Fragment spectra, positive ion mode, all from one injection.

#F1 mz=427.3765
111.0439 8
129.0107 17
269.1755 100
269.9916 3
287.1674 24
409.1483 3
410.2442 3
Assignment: Composition C26H51O4+; not identified further. A better scan would help confirm this. Some main peaks are unassigned, so the spectrum may be mixed. Observed at 0.7 min.

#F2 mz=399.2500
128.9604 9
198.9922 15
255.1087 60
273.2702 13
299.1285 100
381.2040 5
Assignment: Composition C18H40O7P+; not identified further. A better scan would help confirm this. Some main peaks are unassigned, so the spectrum may be mixed. Observed at 1.0 min.

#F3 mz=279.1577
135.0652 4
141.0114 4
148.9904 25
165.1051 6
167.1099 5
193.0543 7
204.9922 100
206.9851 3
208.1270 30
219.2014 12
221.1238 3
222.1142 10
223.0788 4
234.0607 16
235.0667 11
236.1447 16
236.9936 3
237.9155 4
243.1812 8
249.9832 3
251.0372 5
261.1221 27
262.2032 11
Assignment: Composition C16H23O4+; not identified further. A better scan would help confirm this. Some main peaks are unassigned, so the spectrum may be mixed. Observed at 0.3 min.

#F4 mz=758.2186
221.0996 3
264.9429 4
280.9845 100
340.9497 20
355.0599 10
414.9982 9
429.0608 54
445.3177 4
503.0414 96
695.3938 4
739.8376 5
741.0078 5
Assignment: Likely siloxane background ion. A better scan would help confirm this. Confidence 0.93. Observed at 0.8 min.

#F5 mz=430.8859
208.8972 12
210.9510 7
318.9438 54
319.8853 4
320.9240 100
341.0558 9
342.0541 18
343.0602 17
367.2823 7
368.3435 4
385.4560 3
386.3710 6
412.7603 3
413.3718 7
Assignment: Likely inorganic or metal-containing ion. A better scan would help confirm this. Confidence 0.78. Observed at 0.2 min.

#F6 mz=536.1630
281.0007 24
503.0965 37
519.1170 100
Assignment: Likely siloxane background ion. A better scan would help confirm this. Confidence 0.93. Observed at 1.1 min.

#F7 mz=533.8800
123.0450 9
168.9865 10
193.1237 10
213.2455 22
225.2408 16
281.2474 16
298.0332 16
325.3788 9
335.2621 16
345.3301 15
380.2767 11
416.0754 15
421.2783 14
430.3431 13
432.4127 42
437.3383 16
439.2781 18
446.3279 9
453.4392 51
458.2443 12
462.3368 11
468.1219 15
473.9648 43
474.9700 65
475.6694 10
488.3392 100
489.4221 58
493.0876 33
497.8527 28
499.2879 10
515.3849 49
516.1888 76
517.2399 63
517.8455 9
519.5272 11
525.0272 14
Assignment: Likely inorganic or metal-containing ion. A better scan would help confirm this. Confidence 0.78. Observed at 1.4 min.

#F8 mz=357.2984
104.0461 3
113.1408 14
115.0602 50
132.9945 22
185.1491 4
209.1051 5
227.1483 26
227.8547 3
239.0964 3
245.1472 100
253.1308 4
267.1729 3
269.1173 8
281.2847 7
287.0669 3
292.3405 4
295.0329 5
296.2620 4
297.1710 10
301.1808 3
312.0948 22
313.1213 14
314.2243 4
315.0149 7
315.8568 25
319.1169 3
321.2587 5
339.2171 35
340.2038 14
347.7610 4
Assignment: Ion formula probably C21H41O4+. A better scan would help confirm this. Some main peaks are unassigned, so the spectrum may be mixed. Observed at 1.0 min.

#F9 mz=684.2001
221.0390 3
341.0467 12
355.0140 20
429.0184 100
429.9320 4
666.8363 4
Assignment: Likely siloxane background ion. A better scan would help confirm this. Confidence 0.93. Observed at 0.7 min.

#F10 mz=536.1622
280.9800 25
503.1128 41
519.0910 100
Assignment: Likely siloxane background ion. A better scan would help confirm this. Confidence 0.93. Observed at 0.1 min.

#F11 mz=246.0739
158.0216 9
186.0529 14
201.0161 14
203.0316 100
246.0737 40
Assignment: Losses from the precursor: C2H7N to 201.0161, C2H4O2 to 186.0529. Observed at 0.7 min.

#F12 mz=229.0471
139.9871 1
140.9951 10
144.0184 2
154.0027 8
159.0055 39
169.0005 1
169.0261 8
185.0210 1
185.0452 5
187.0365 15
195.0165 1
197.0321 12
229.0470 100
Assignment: Likely nickel adduct ion: NiC8H15N2O2+. Confidence 0.63. Observed at 0.5 min.

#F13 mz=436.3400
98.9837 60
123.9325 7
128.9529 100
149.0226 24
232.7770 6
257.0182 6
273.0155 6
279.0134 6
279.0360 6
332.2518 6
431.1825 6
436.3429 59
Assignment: Ion formula probably C26H46NO4+. A better scan would help confirm this. Some main peaks are unassigned, so the spectrum may be mixed. Observed at 0.2 min.

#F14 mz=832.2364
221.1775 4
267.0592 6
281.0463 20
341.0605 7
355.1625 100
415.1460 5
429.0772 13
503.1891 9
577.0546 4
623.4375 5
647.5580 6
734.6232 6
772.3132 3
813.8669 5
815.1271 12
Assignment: Likely siloxane background ion. A better scan would help confirm this. Confidence 0.93. Observed at 1.0 min.

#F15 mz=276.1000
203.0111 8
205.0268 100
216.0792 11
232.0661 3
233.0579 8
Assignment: Losses from the precursor: C2H4O2 to 216.0792. Tentative formulas, best first: C18H14NO2+ (76% of fragment height); C10H18N3O4S+ (76% of fragment height). If right, neutral C18H13NO2, [M+H]+. If C18H14NO2+: fragments: 233.0579 C16H9O2+, 216.0792 C16H10N+. Observed at 0.5 min.

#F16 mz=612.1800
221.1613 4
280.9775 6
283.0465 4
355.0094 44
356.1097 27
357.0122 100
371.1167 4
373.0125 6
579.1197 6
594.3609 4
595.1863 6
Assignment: Likely siloxane background ion. A better scan would help confirm this. Confidence 0.93. Observed at 0.9 min.

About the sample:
Organism or sample type: Mus musculus
Mass spectrometer: LTQ Orbitrap Velos
Study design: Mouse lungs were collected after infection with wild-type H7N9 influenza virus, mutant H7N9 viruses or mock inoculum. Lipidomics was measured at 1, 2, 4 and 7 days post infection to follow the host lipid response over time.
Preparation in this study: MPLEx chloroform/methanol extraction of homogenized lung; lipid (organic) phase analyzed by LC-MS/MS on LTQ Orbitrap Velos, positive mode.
Time: 1 days
Material: lung
Method: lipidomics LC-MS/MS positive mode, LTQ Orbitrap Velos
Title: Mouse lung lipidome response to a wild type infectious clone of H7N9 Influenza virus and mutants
